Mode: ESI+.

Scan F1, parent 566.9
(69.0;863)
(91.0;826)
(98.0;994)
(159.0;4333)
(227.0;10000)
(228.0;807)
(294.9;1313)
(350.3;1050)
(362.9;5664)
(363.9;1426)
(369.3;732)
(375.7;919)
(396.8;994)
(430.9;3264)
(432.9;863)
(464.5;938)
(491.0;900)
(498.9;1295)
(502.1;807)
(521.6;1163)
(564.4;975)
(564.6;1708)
Reads as inorganic or metal-containing ion. A better scan would help confirm this. (p = 0.66). tR 11.2 min.

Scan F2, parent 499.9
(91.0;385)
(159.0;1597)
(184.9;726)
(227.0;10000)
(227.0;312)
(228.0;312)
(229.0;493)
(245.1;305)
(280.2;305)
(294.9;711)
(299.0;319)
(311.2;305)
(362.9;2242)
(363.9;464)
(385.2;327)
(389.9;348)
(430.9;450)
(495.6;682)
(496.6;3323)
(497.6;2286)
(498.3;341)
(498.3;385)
Reads as inorganic or metal-containing ion. (p = 0.80). tR 12.3 min.

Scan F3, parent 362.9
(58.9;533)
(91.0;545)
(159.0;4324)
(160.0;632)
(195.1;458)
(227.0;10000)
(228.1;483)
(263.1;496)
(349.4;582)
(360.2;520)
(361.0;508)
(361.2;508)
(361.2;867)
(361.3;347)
Reads as inorganic or metal-containing ion. (p = 0.80). tR 12.4 min.

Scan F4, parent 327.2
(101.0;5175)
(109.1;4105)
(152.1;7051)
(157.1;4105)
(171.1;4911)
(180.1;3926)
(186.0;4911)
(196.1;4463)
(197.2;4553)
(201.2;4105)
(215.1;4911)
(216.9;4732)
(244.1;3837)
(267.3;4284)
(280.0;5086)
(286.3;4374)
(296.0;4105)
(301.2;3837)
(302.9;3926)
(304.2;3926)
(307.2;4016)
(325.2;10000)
Tentative composition C22H31O2+. A better scan would help confirm this. tR 6.0 min.

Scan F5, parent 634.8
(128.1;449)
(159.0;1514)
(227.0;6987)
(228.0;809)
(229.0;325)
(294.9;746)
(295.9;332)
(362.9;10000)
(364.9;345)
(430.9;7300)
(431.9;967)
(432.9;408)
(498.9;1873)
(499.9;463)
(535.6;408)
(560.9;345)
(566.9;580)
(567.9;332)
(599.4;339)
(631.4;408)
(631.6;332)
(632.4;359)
Reads as inorganic or metal-containing ion. (p = 0.80). tR 11.6 min.

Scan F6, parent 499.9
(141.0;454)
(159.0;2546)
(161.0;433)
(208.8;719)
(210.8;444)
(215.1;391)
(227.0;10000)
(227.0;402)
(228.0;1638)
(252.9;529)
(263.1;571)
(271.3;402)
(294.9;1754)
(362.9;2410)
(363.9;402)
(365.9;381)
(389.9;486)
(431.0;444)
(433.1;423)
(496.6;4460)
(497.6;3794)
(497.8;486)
Reads as inorganic or metal-containing ion. (p = 0.80). tR 11.8 min.

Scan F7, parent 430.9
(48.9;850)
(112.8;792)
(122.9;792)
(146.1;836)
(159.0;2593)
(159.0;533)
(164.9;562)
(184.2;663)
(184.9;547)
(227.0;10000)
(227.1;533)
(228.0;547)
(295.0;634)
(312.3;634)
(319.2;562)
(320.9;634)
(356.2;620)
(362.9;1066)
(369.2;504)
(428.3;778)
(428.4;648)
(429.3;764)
Reads as inorganic or metal-containing ion. A better scan would help confirm this. (p = 0.65). tR 10.7 min.

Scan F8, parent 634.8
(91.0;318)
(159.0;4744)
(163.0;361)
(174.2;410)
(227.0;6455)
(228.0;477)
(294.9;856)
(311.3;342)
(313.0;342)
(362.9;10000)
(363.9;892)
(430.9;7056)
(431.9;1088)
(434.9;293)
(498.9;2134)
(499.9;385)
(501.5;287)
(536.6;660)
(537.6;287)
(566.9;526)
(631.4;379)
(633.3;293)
Reads as inorganic or metal-containing ion. (p = 0.80). tR 12.1 min.

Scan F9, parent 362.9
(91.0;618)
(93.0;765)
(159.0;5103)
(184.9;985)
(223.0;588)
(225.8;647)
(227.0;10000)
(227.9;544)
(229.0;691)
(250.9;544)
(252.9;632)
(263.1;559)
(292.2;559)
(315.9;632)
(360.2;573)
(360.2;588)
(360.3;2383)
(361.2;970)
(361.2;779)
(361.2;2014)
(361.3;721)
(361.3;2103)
Reads as inorganic or metal-containing ion. A better scan would help confirm this. (p = 0.55). tR 10.3 min.

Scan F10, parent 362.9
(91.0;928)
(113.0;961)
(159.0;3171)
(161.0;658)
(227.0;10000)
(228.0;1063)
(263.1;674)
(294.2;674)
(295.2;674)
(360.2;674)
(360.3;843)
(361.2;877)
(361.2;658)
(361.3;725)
Reads as inorganic or metal-containing ion. (p = 0.80). tR 11.3 min.

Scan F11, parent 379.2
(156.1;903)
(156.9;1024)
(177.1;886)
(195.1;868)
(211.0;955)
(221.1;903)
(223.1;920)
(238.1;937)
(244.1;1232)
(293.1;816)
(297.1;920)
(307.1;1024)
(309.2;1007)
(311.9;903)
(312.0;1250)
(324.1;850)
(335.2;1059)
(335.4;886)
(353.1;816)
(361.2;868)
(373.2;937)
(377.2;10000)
Tentative composition C25H31O3+. This spectrum alone may not be enough to confirm it. tR 3.7 min.

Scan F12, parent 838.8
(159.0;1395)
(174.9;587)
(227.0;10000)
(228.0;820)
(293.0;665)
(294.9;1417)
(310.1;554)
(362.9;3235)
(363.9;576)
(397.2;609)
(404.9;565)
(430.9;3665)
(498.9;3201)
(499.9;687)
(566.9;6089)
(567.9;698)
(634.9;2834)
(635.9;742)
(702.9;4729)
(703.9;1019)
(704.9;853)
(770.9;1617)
Probably not a sample metabolite as such: salt cluster ion, C9H11N2O25Na11K+. (p = 0.71). tR 11.5 min.

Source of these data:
Organism or sample type: Cyanobacteria
Mass spectrometer: maXis
Preparation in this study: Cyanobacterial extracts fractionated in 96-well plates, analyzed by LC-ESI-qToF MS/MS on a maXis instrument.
Method: LC-ESI-qToF MS/MS, maXis
Project: Cyanobacteria
